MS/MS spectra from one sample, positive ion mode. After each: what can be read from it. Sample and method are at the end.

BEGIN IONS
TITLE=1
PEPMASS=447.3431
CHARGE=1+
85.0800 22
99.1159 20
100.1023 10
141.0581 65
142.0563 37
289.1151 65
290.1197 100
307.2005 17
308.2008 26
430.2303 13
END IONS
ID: Ion formula probably C28H47O4+. Some main peaks are unassigned, so the spectrum may be mixed. RT 88.9 min.

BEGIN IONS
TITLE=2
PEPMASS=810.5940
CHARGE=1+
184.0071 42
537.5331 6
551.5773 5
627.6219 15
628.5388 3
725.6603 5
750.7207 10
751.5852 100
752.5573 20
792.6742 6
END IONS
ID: Likely the lipid PC 38:4 (C46H84NO8P, [M+H]+). Estimated probability 0.71. RT 90.1 min.
Assigned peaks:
  752.5573 = C43H79NO7P+ loss of C3H6O
  751.5852 = C44H82NO6P+•

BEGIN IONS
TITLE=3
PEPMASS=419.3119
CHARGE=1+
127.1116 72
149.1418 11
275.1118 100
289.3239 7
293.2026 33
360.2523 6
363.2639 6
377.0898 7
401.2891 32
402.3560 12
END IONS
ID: Ion formula probably C26H43O4+. Some main peaks are unassigned, so the spectrum may be mixed. RT 89.3 min.

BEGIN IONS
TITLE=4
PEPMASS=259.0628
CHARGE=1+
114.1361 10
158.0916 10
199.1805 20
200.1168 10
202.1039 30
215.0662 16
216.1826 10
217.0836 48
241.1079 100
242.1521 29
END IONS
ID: No annotation. RT 89.5 min.

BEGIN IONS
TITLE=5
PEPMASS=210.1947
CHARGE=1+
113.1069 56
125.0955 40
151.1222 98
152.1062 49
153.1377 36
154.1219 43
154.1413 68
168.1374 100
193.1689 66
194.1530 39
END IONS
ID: Composition C12H24N3+; not identified further. A better scan would help confirm this. RT 89.0 min.

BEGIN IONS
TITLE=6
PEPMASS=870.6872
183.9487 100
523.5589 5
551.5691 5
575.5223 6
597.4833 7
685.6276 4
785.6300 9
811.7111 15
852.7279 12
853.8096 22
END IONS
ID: Ion formula probably C50H97NO8P+. Some main peaks are unassigned, so the spectrum may be mixed. RT 88.9 min.

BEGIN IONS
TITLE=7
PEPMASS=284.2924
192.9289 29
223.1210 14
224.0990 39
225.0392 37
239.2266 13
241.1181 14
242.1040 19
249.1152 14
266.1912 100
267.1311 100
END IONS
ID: Ion formula probably C18H38NO+. Some main peaks are unassigned, so the spectrum may be mixed. RT 88.8 min.

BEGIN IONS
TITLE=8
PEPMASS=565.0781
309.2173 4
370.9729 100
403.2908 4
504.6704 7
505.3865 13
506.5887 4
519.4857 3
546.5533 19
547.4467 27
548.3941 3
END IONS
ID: Tentatively dTDP-D-glucose, Cc1cn(C2CC(O)C(COP(=O)(O)OP(=O)(O)OC3OC(CO)C(O)C(O)C3O)O2)c(=O)[nH]c1=O or a related isomer (C16H26N2O16P2, [M+H]+). Estimated probability 0.56. RT 88.7 min.
Structure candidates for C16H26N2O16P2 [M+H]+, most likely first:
  dTDP-D-glucose, Cc1cn(C2CC(O)C(COP(=O)(O)OP(=O)(O)OC3OC(CO)C(O)C(O)C3O)O2)c(=O)[nH]c1=O, p=0.56
  not listed, p=0.44

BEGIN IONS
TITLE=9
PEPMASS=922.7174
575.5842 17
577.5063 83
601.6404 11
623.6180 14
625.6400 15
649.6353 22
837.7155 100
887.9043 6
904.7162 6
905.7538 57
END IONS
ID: Ion formula probably C54H101NO8P+. Estimated probability 0.53. RT 88.6 min.

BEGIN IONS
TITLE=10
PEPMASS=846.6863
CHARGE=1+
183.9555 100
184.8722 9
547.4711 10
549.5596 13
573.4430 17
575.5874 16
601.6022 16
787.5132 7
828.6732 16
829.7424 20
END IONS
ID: Ion formula probably C48H97NO8P+. RT 90.0 min.

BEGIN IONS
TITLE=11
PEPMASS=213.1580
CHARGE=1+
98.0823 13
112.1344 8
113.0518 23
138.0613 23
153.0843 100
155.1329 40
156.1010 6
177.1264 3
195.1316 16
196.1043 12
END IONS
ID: Ion formula probably C11H21N2O2+. Some main peaks are unassigned, so the spectrum may be mixed. RT 88.5 min.

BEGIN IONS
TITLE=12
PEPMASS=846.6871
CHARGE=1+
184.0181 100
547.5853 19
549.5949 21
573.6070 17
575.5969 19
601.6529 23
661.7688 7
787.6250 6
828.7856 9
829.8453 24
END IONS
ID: Ion formula probably C48H97NO8P+. Some main peaks are unassigned, so the spectrum may be mixed. RT 89.0 min.

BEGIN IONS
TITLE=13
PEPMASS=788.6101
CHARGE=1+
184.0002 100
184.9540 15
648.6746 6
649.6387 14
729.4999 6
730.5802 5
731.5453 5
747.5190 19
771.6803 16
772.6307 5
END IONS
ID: Ion formula probably C44H87NO8P+. Likely class: Glycerophospholipids. Estimated probability 0.64. RT 88.2 min.
Assigned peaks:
  184.0002 = C3H7NO6P+

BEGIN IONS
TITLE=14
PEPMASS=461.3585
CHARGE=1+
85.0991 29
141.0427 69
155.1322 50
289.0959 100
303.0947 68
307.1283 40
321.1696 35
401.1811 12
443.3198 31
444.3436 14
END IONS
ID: Ion formula probably C29H49O4+. A better scan would help confirm this. Some main peaks are unassigned, so the spectrum may be mixed. RT 90.0 min.

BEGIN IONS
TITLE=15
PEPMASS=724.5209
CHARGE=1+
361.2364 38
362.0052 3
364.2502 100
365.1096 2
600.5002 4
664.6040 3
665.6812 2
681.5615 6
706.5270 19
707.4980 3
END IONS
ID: Composition C41H75NO7P+; not identified further. Likely class: Glycerophospholipids. A better scan would help confirm this. Estimated probability 0.98. RT 88.5 min.
Assigned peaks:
  361.2364 = C22H33O4+

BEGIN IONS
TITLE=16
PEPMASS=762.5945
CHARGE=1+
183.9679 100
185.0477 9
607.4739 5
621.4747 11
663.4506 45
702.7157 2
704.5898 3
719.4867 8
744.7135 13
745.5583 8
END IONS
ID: Ion formula probably C42H85NO8P+. Some main peaks are unassigned, so the spectrum may be mixed. RT 88.6 min.

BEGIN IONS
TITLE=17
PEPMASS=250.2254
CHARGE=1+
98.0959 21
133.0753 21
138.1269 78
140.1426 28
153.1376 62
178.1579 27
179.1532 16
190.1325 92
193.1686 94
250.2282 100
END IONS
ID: By mass alone: 153.1376 C9H17N2+, 140.1426 C9H18N+, 138.1269 C9H16N+, 98.0959 C6H12N+. RT 88.3 min.

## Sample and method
Organism: Mus musculus
Preparation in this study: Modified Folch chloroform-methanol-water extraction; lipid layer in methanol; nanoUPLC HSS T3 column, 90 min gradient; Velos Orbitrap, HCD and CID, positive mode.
Sample: method: LC-MS/MS lipidomics, HSS T3 column, Velos Orbitrap, positive mode; strain: C57BL/6J; material: lung
Data set: Lipidomics reveals dramatic lipid compositional changes in the maturing postnatal lung
MassIVE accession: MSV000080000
